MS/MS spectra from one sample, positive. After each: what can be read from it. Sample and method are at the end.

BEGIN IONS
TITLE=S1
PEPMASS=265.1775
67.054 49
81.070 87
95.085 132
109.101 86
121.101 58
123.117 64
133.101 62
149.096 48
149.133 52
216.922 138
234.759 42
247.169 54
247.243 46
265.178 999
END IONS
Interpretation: Small ions: 123.117 C9H15+, 109.101 C8H13+, 95.085 C7H11+, 81.070 C6H9+, 67.054 C5H7+. No formula scored well. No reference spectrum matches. Observed at 22.6 min.

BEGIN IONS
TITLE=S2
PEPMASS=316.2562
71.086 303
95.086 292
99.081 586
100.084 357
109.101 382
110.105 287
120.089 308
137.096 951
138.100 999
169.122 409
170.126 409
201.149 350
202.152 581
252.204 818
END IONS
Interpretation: Composition C18H35O4+; not identified further. The selected precursor is its M+1 isotope peak. Observed at 22.6 min.

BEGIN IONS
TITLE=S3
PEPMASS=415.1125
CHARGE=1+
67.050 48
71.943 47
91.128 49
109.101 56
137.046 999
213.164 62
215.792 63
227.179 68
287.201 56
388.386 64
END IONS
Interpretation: Small ions: 137.046 C5H5N4O+, 109.101 C8H13+. No formula scored well. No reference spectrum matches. Observed at 22.7 min.

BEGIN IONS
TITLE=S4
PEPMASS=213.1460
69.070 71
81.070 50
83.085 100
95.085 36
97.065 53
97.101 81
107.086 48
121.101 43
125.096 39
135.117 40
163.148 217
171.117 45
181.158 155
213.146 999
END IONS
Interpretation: Ion formula probably C10H22NaO3+. Observed at 22.7 min.
Peaks:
- 213.146: C10H22NaO3+ (precursor)
- 135.117: C10H15+ (H7NaO3 lost)
- 125.096: C8H13O+ (C2H9NaO2 lost)
- 121.101: C9H13+ (CH9NaO3 lost)
- 107.086: C8H11+ (C2H11NaO3 lost)
- 97.101: C7H13+ (C3H9NaO3 lost)
- 97.065: C6H9O+ (C4H13NaO2 lost)
- 95.085: C7H11+ (C3H11NaO3 lost)
- 83.085: C6H11+ (C4H11NaO3 lost)
- 81.070: C6H9+ (C4H13NaO3 lost)
- 69.070: C5H9+ (C5H13NaO3 lost)

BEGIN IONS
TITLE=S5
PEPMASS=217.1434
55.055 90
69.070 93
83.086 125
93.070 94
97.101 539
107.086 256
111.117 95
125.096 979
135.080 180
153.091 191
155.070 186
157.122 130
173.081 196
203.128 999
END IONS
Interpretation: Tentatively Dimethyl azelate, COC(=O)CCCCCCCC(=O)OC or a related isomer (C11H20O4, [M+H]+). Likely class: Fatty Acyls. Observed at 22.8 min.
Chance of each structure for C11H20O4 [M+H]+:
- 40% Dimethyl azelate, COC(=O)CCCCCCCC(=O)OC
- 4% 10-Methoxy-10-oxodecanoic acid, COC(=O)CCCCCCCCC(=O)O
- 56% something else
Peaks:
- 203.128: C10H19O4+ (CH2 lost)
- 173.081: C8H13O4+ (C3H8 lost)
- 157.122: C9H17O2+ (C2H4O2 lost)
- 155.070: C8H11O3+ (C3H10O lost)
- 153.091: C9H13O2+ (C2H8O2 lost)
- 135.080: C9H11O+ (C2H10O3 lost)
- 125.096: C8H13O+ (C3H8O3 lost)
- 111.117: C8H15+ (C3H6O4 lost)
- 107.086: C8H11+ (C3H10O4 lost)
- 97.101: C7H13+ (C4H8O4 lost)
- 93.070: C7H9+ (C4H12O4 lost)
- 83.086: C6H11+ (C5H10O4 lost)
- 69.070: C5H9+ (C6H12O4 lost)
- 55.055: C4H7+ (C7H14O4 lost)

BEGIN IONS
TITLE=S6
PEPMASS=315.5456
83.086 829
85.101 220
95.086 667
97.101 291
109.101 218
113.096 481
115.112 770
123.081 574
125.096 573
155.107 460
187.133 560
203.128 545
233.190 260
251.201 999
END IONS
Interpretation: Small ions: 115.112 C7H15O+, 113.096 C7H13O+, 109.101 C8H13+, 97.101 C7H13+, 95.086 C7H11+, 85.101 C6H13+, 83.086 C6H11+. No formula scored well. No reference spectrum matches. Observed at 22.8 min.

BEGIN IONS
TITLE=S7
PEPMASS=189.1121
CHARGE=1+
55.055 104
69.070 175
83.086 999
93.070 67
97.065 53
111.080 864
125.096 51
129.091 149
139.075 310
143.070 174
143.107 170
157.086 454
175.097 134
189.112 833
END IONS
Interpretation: Tentatively Suberic acid monomethyl ester, COC(=O)CCCCCCC(=O)O or a related isomer (C9H16O4, [M+H]+). Observed at 22.9 min.
Chance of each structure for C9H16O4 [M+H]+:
- 35% Suberic acid monomethyl ester, COC(=O)CCCCCCC(=O)O
- 10% Azelaic acid, O=C(O)CCCCCCCC(=O)O
- 55% something else
Peaks:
- 189.112: C9H17O4+ (precursor)
- 175.097: C8H15O4+ (CH2 lost)
- 157.086: C8H13O3+ (CH4O lost)
- 143.107: C8H15O2+ (CH2O2 lost)
- 143.070: C7H11O3+ (C2H6O lost)
- 139.075: C8H11O2+ (CH6O2 lost)
- 129.091: C7H13O2+ (C2H4O2 lost)
- 125.096: C8H13O+ (CH2O2 + H2O lost)
- 111.080: C7H11O+ (C2H6O3 lost)
- 97.065: C6H9O+ (C3H8O3 lost)
- 93.070: C7H9+ (C2H8O4 lost)
- 83.086: C6H11+ (C3H6O4 lost)
- 69.070: C5H9+ (C4H8O4 lost)
- 55.055: C4H7+ (C5H10O4 lost)

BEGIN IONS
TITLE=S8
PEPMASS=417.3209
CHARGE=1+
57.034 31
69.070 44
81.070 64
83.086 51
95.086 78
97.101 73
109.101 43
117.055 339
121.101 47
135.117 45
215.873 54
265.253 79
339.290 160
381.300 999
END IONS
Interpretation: Ion formula probably C23H45O6+. Observed at 22.9 min.
Peaks:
- 381.300: C23H41O4+ (2 H2O lost)
- 339.290: C21H39O3+ (C2H6O3 lost)
- 265.253: C18H33O+ (C5H12O5 lost)
- 135.117: C10H15+
- 121.101: C9H13+
- 117.055: C5H9O3+
- 109.101: C8H13+
- 97.101: C7H13+
- 95.086: C7H11+
- 83.086: C6H11+
- 81.070: C6H9+
- 69.070: C5H9+

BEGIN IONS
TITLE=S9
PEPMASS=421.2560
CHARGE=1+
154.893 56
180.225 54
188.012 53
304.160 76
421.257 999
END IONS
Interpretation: Composition C22H38NaO6+; not identified further. This ion alone may not settle the call. Observed at 23.2 min.

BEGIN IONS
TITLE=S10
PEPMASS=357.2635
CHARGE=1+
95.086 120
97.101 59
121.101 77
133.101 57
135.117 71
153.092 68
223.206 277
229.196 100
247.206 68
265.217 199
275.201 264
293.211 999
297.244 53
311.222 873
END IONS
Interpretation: Likely formula C20H36O5 ([M+H]+, ion C20H37O5+). Observed at 23.2 min.
Peaks:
- 311.222: C18H31O4+ (C2H6O lost)
- 293.211: C18H29O3+ (C2H8O2 lost)
- 275.201: C18H27O2+ (C2H10O3 lost)
- 265.217: C17H29O2+ (C3H8O3 lost)
- 247.206: C17H27O+ (C3H10O4 lost)
- 229.196: C17H25+ (C3H12O5 lost)
- 223.206: C15H27O+ (C5H10O4 lost)
- 153.092: C9H13O2+
- 135.117: C10H15+
- 133.101: C10H13+
- 121.101: C9H13+
- 97.101: C7H13+
- 95.086: C7H11+

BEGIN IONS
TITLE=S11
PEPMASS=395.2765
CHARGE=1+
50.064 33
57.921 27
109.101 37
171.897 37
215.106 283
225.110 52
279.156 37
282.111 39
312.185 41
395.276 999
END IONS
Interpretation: Small ions: 109.101 C8H13+. No formula scored well. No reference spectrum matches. Observed at 23.3 min.

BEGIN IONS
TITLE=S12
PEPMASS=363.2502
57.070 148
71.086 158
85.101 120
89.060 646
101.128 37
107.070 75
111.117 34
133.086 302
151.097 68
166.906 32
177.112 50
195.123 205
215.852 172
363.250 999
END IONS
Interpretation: Ion formula probably C20H36NaO4+. This ion alone may not settle the call. Observed at 23.3 min.
Peaks:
- 363.250: C20H36NaO4+ (precursor)
- 151.097: C6H15O4+
- 111.117: C8H15+
- 107.070: C4H11O3+
- 85.101: C6H13+
- 71.086: C5H11+
- 57.070: C4H9+

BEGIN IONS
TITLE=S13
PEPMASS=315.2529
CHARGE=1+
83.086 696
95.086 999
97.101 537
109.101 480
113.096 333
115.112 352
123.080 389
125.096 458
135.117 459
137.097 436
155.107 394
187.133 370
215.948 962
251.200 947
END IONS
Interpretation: Likely formula C18H34O4 ([M+H]+, ion C18H35O4+). Observed at 23.4 min.
Peaks:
- 251.200: C16H27O2+ (C2H8O2 lost)
- 187.133: C10H19O3+ (C8H16O lost)
- 155.107: C9H15O2+ (C9H20O2 lost)
- 137.097: C9H13O+ (C9H22O3 lost)
- 135.117: C10H15+ (C8H20O4 lost)
- 125.096: C8H13O+ (C10H22O3 lost)
- 123.080: C8H11O+ (C10H24O3 lost)
- 115.112: C7H15O+
- 113.096: C7H13O+
- 109.101: C8H13+
- 97.101: C7H13+
- 95.086: C7H11+
- 83.086: C6H11+

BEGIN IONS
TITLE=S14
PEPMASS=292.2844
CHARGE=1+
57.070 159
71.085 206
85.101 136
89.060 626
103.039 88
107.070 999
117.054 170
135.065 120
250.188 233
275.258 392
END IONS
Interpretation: Tentatively 2-(2-dodecoxyethoxy)ethanol, CCCCCCCCCCCCOCCOCCO or a related isomer (C16H34O3, [M+NH4]+). Observed at 23.4 min.
Chance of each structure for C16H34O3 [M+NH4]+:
- 51% 2-(2-dodecoxyethoxy)ethanol, CCCCCCCCCCCCOCCOCCO
- 4% 2-[2-(10-methylundecoxy)ethoxy]ethanol, CC(C)CCCCCCCCCOCCOCCO
- 3% 2-[2-(9-methylundecoxy)ethoxy]ethanol, CCC(C)CCCCCCCCOCCOCCO
- 42% something else
Peaks:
- 275.258: C16H35O3+ (NH3 lost)
- 107.070: C4H11O3+ (C12H27N lost)
- 85.101: C6H13+
- 71.085: C5H11+
- 57.070: C4H9+

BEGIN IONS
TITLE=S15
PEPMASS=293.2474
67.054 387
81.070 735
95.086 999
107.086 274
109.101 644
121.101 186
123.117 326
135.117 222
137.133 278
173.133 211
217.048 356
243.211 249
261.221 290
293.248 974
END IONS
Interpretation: Tentatively the lipid FA 18:3 methyl ester (C19H32O2, [M+H]+). Observed at 23.4 min.
Peaks:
- 293.248: C19H33O2+ (precursor)
- 261.221: C18H29O+ (CH4O lost)
- 243.211: C18H27+ (CH6O2 lost)
- 137.133: C10H17+ (C9H16O2 lost)
- 135.117: C10H15+ (C9H18O2 lost)
- 123.117: C9H15+ (C10H18O2 lost)
- 121.101: C9H13+ (C10H20O2 lost)
- 109.101: C8H13+ (C11H20O2 lost)
- 107.086: C8H11+ (C11H22O2 lost)
- 95.086: C7H11+ (C12H22O2 lost)
- 81.070: C6H9+
- 67.054: C5H7+

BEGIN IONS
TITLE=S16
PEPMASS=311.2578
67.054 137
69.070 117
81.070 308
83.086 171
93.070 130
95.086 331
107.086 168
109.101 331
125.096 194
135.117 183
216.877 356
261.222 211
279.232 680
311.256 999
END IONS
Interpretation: Precursor loses CH4O to 279.232. Small ions: 135.117 C10H15+, 125.096 C8H13O+, 109.101 C8H13+, 107.086 C8H11+, 95.086 C7H11+, 93.070 C7H9+, 83.086 C6H11+, 81.070 C6H9+, 69.070 C5H9+, 67.054 C5H7+. No formula scored well. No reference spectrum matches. Observed at 23.5 min.

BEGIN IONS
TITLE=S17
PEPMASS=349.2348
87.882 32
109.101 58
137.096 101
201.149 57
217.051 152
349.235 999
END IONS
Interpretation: Small ions: 137.096 C9H13O+, 109.101 C8H13+. No formula scored well. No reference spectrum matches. Observed at 23.6 min.

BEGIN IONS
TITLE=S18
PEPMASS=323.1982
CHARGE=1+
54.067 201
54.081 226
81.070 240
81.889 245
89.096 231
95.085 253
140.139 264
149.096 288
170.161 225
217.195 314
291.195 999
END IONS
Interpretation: Ion formula probably C17H32KO3+. This ion alone may not settle the call. Observed at 23.8 min.

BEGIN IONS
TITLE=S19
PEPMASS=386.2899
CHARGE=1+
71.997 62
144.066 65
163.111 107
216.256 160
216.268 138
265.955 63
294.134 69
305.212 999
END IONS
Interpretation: Candidate ion formulas, none certain: C21H40NO5+, score 0.52. If right, neutral C21H39NO5, [M+H]+. Under C21H40NO5+: fragment formulas: 305.212 C19H29O3+, 163.111 C11H15O+, 144.066 C6H10NO3+. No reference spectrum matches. Observed at 23.8 min.

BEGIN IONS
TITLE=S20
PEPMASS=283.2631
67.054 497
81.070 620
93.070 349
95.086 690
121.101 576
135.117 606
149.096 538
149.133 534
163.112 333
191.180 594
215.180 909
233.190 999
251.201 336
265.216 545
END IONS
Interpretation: Likely formula C18H34O2 ([M+H]+, ion C18H35O2+). Observed at 23.9 min.
Peaks:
- 149.133: C11H17+ (C7H18O2 lost)
- 135.117: C10H15+ (C8H20O2 lost)
- 121.101: C9H13+ (C9H22O2 lost)
- 95.086: C7H11+ (C11H24O2 lost)
- 93.070: C7H9+ (C11H26O2 lost)
- 81.070: C6H9+
- 67.054: C5H7+

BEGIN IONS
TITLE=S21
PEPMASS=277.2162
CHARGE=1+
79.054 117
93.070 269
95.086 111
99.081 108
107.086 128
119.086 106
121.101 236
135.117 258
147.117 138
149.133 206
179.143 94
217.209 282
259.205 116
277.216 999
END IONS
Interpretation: Composition C18H29O2+; not identified further. Observed at 23.9 min.
Peaks:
- 277.216: C18H29O2+ (precursor)
- 259.205: C18H27O+ (H2O lost)
- 179.143: C12H19O+ (C6H10O lost)
- 149.133: C11H17+ (C7H12O2 lost)
- 147.117: C11H15+ (C7H14O2 lost)
- 135.117: C10H15+ (C8H14O2 lost)
- 121.101: C9H13+ (C9H16O2 lost)
- 119.086: C9H11+ (C9H18O2 lost)
- 107.086: C8H11+ (C10H18O2 lost)
- 99.081: C6H11O+ (C12H18O lost)
- 95.086: C7H11+ (C11H18O2 lost)
- 93.070: C7H9+ (C11H20O2 lost)
- 79.054: C6H7+ (C12H22O2 lost)

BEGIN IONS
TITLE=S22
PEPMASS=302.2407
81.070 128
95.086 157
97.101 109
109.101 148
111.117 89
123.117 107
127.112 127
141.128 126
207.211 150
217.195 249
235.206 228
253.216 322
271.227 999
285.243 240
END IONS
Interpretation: Small ions: 97.101 C7H13+, 95.086 C7H11+, 81.070 C6H9+. No formula scored well. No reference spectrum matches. Observed at 24.0 min.

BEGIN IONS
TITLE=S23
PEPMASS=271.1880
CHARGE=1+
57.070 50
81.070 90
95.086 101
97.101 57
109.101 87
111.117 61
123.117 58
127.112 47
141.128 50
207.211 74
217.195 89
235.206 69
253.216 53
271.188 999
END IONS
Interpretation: Small ions: 57.070 C4H9+. No formula scored well. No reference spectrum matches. Observed at 24.0 min.

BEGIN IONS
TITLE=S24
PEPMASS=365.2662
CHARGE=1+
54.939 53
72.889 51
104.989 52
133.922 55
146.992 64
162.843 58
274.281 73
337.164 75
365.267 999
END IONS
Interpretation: Ion formula probably C20H38NaO4+. This ion alone may not settle the call. Observed at 24.2 min.

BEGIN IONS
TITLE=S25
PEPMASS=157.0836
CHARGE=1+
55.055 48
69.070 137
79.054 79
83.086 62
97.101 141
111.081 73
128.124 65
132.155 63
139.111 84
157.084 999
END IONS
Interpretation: Ion formula probably C6H14NaO3+. The call may need more than this one scan. Observed at 24.2 min.

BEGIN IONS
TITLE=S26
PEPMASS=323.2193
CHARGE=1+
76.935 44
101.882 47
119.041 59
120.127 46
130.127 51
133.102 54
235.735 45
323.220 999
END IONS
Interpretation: Composition C17H32NaO4+; not identified further. This ion alone may not settle the call. Observed at 24.3 min.

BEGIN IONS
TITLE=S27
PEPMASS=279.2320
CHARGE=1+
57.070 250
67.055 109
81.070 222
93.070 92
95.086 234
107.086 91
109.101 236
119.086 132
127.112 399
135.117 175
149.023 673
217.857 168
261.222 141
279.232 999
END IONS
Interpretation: Composition C18H31O2+; not identified further. Observed at 24.3 min.
Peaks:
- 279.232: C18H31O2+ (precursor)
- 261.222: C18H29O+ (H2O lost)
- 135.117: C10H15+ (C8H16O2 lost)
- 127.112: C8H15O+ (C10H16O lost)
- 119.086: C9H11+ (C9H20O2 lost)
- 109.101: C8H13+ (C10H18O2 lost)
- 107.086: C8H11+ (C10H20O2 lost)
- 95.086: C7H11+ (C11H20O2 lost)
- 93.070: C7H9+ (C11H22O2 lost)
- 81.070: C6H9+ (C12H22O2 lost)
- 67.055: C5H7+
- 57.070: C4H9+

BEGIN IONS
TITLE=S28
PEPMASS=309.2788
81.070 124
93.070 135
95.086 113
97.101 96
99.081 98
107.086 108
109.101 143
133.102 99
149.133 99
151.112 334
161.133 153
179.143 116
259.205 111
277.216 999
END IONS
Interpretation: Composition C20H37O2+; not identified further. Observed at 24.3 min.
Peaks:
- 179.143: C12H19O+ (C8H18O lost)
- 161.133: C12H17+ (C8H20O2 lost)
- 151.112: C10H15O+ (C10H22O lost)
- 149.133: C11H17+ (C9H20O2 lost)
- 133.102: C10H13+ (C10H24O2 lost)
- 109.101: C8H13+
- 107.086: C8H11+
- 99.081: C6H11O+
- 97.101: C7H13+
- 95.086: C7H11+
- 93.070: C7H9+
- 81.070: C6H9+

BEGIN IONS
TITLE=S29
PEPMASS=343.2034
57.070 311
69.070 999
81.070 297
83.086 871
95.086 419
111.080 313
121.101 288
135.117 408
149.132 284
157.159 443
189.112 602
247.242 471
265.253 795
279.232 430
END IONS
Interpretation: Small ions: 157.159 C10H21O+, 149.132 C11H17+, 135.117 C10H15+, 121.101 C9H13+, 111.080 C7H11O+, 95.086 C7H11+, 83.086 C6H11+, 81.070 C6H9+, 69.070 C5H9+, 57.070 C4H9+. No formula scored well. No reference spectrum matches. Observed at 24.5 min.

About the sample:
Source given for the study: environmental samples
Run details: extract: PPL solid-phase extraction; method: laboratory 24; material: algae extract 45% in marine DOM
Study: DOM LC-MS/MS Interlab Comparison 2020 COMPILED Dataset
